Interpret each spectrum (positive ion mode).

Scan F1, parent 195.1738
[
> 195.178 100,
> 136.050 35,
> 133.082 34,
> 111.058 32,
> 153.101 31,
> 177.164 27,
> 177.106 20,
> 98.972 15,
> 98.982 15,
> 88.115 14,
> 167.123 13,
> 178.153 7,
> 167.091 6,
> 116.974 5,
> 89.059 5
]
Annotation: Neutral losses: H2O to 177.164. RT 280 s.

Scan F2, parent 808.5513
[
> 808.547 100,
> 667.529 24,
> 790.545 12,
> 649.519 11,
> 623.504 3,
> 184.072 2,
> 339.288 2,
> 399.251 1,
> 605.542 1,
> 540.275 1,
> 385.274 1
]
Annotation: Ion formula probably C45H79NO9P+. RT 285 s.
Fragment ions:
m/z 184.072 C5H15NO4P+
m/z 339.288 C21H39O3+
m/z 667.529 C43H71O5+
m/z 808.547 C45H79NO9P+ precursor

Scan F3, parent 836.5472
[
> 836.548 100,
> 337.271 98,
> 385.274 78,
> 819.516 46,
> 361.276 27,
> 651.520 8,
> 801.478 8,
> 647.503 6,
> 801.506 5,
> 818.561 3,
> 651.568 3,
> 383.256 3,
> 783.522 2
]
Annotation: The ion is C46H79NO10P+. RT 287 s.
Fragment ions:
m/z 385.274 C25H37O3+
m/z 651.520 C39H71O7+
m/z 801.506 C46H74O9P+
m/z 819.516 C46H76O10P+
m/z 836.548 C46H79NO10P+ precursor

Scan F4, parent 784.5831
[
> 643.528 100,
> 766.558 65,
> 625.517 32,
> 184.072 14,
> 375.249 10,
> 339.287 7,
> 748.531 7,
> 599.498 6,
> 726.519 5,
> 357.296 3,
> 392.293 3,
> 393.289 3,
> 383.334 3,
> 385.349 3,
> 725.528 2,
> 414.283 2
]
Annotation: Ion C44H83NO8P+, likely [M+H]+ of C44H82NO8P; structure open. RT 292 s.
Fragment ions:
m/z 184.072 C5H15NO4P+
m/z 643.528 C41H71O5+

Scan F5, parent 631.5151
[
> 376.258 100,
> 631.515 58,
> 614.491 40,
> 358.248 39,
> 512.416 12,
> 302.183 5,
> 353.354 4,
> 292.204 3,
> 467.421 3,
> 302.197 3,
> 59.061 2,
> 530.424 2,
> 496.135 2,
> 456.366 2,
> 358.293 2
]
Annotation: Tentative formulas, best first: C37H67N4O4+ (score 0.70, explains 78%). If C37H67N4O4+: main product ions: 614.491 C37H64N3O4+, 376.258 C21H34N3O3+, 358.248 C21H32N3O2+, 353.354 C22H45N2O+. RT 304 s.

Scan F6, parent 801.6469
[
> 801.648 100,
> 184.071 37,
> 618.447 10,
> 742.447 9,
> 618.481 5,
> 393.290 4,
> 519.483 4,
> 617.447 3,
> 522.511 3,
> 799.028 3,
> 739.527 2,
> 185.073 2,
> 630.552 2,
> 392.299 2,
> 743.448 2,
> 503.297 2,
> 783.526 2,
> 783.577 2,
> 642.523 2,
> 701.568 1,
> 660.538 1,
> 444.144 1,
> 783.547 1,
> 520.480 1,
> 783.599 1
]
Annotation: Ion formula probably C45H90N2O7P+. RT 310 s.

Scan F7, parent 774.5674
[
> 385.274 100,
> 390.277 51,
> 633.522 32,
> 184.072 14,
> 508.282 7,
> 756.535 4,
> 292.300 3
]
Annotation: A weak lead: PS O-36:2, C42H80NO9P, [M+H]+. RT 400 s.
Fragment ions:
m/z 184.072 C5H15NO4P+
m/z 385.274 C25H37O3+
m/z 633.522 C36H74O6P+

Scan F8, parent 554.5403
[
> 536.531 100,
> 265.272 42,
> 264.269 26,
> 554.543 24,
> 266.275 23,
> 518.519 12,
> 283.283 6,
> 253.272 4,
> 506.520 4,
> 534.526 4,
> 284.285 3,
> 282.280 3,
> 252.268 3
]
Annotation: Ion formula probably C35H70NO3+. The selected precursor is its M+2 isotope peak. RT 426 s.

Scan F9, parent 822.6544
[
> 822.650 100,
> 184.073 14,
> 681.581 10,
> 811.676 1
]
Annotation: Ion formula probably C46H91N2NaO6P+. The selected precursor is its M+1 isotope peak. RT 432 s.

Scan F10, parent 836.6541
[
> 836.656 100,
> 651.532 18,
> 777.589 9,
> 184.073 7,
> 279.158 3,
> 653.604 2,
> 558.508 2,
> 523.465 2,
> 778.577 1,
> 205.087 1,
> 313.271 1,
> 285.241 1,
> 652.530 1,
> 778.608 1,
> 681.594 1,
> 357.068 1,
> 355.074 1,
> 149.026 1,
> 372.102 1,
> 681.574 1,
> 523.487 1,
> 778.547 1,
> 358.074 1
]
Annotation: Ion formula probably C47H92NNaO7P+. This ion alone may not settle the call. RT 440 s.
Fragment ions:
m/z 205.087 C12H13O3+
m/z 285.241 C17H33O3+
m/z 651.532 C36H76O7P+
m/z 652.530 C35H75NO7P+
m/z 836.656 C47H92NNaO7P+ precursor

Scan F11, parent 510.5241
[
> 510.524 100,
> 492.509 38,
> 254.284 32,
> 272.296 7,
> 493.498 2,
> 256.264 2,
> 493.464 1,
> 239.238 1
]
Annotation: Ion C33H68NO2+, likely [M+H]+ of C33H67NO2; structure open. RT 441 s.
Chance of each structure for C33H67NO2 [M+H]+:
N-[(2R)-2-hydroxyheptadecyl]hexadecanamide, CCCCCCCCCCCCCCCC(=O)NCC(O)CCCCCCCCCCCCCCC, p=18%
CCCCCCCCCCCCCCCC(=O)NC(C)C(O)CCCCCCCCCCCCCC (in silico), p=10%
something else, p=72%
Fragment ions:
m/z 254.284 C17H36N+
m/z 256.264 C16H34NO+
m/z 272.296 C17H38NO+
m/z 493.498 C33H65O2+
m/z 510.524 C33H68NO2+ precursor

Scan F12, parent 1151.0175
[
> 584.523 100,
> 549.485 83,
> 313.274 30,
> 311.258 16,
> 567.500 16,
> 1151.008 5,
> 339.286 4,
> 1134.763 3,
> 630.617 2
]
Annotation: The ion is C70H136NO10+. This ion alone may not settle the call. Much of the strong signal is not assigned to this ion. RT 448 s.

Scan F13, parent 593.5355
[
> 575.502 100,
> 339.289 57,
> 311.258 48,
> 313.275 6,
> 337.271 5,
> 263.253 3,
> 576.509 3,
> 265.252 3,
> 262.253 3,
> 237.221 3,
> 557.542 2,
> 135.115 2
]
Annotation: Tentative formulas, best first: C35H69N4O3+ (score 0.67, explains 85%). If right, neutral C35H68N4O3, [M+H]+. If C35H69N4O3+: peaks explained: 339.289 C21H39O3+, 313.275 C19H37O3+, 311.258 C19H35O3+. RT 451 s.

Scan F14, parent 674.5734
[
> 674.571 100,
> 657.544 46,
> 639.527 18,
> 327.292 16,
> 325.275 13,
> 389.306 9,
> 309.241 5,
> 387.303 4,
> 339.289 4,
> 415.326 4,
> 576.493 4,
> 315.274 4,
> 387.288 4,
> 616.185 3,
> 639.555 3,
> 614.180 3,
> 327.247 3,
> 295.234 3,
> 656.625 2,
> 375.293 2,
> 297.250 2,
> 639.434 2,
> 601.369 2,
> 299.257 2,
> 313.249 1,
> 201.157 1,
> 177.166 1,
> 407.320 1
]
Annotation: Ion formula probably C42H76NO5+. RT 462 s.
Fragment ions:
m/z 309.241 C19H33O3+
m/z 325.275 C20H37O3+
m/z 327.292 C23H37N+•
m/z 339.289 C21H39O3+
m/z 387.288 C25H39O3+
m/z 389.306 C25H41O3+
m/z 657.544 C42H73O5+
m/z 674.571 C42H76NO5+ precursor

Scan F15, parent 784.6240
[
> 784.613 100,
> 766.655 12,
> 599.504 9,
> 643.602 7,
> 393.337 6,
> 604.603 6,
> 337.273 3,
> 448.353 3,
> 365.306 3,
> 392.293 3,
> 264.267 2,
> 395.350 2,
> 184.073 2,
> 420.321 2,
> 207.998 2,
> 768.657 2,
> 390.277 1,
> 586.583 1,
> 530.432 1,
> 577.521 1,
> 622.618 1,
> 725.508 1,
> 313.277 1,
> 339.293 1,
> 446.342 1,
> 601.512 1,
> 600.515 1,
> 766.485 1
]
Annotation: The ion is C45H87NO7P+. RT 493 s.
Fragment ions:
m/z 184.073 C5H15NO4P+
m/z 264.267 C18H34N+
m/z 337.273 C21H37O3+
m/z 365.306 C23H41O3+
m/z 393.337 C25H45O3+
m/z 395.350 C25H47O3+
m/z 420.321 C22H47NO4P+
m/z 448.353 C24H51NO4P+
m/z 530.432 C30H61NO4P+
m/z 577.521 C37H69O4+
m/z 604.603 C40H78NO2+
m/z 643.602 C43H79O3+
m/z 784.613 C45H87NO7P+ precursor

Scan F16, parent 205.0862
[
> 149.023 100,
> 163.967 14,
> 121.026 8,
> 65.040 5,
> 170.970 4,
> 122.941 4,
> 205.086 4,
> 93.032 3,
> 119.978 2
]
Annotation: Likely Monobutyl phthalate, CCCCOC(=O)c1ccccc1C(=O)O or a close isomer (C12H14O4, [M+H-H2O]+). Likely class: Benzene and substituted derivatives. RT 517 s.
Chance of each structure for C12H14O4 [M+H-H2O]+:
Monobutyl phthalate, CCCCOC(=O)c1ccccc1C(=O)O, p=40%
something else, p=60%
Fragment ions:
m/z 149.023 C8H5O3+
m/z 205.086 C12H13O3+ precursor

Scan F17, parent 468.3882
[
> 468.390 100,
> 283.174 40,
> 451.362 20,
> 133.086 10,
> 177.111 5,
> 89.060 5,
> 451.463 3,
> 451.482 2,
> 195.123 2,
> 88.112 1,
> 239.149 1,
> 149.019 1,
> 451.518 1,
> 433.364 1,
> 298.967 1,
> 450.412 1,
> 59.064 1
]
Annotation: Tentatively Hexaethylene glycol monododecyl ether, CCCCCCCCCCCCOCCOCCOCCOCCOCCOCCO or a related isomer (C24H50O7, [M+NH4]+). RT 523 s.
Chance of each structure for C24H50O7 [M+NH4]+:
Hexaethylene glycol monododecyl ether, CCCCCCCCCCCCOCCOCCOCCOCCOCCOCCO, p=27%
CCCCCCCCCCC(C)OCCOCCOCCOCCOCCOCCO (in silico), p=4%
CCCCCCCC(CCCC)OCCOCCOCCOCCOCCOCCO, p=3%
something else, p=66%
Fragment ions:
m/z 195.123 C8H19O5+
m/z 283.174 C12H27O7+
m/z 451.362 C24H51O7+
m/z 468.390 C24H54NO7+ precursor

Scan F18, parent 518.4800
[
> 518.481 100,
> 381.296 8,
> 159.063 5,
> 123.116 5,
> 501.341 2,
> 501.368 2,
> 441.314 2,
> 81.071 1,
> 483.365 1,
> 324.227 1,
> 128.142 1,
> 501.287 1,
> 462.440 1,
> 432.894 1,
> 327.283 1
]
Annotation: By mass alone: 123.116 C9H15+, 81.071 C6H9+. RT 535 s.

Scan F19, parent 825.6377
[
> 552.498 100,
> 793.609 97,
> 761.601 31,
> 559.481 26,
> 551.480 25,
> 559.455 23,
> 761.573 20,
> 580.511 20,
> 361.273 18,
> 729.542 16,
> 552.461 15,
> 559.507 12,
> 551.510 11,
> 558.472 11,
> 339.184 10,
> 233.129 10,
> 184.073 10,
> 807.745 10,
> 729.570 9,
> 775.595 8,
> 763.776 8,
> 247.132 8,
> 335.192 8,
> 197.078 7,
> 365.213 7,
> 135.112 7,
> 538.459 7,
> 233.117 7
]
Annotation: Ion formula probably C50H90KO6+. This ion alone may not settle the call. RT 541 s.

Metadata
Sample origin: Mus musculus
Study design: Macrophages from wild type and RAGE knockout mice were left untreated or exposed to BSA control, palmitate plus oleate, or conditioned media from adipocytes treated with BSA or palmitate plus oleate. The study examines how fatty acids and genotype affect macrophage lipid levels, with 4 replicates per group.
Genotype: wild type
Material: macrophages
Method: QTOF positive mode
Treatment: adipocyte conditioned medium, palmitate + oleate
Study: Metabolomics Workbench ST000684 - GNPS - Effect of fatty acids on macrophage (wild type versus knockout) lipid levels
Keywords: Metabolomics Workbench, ST000684, MS analysis
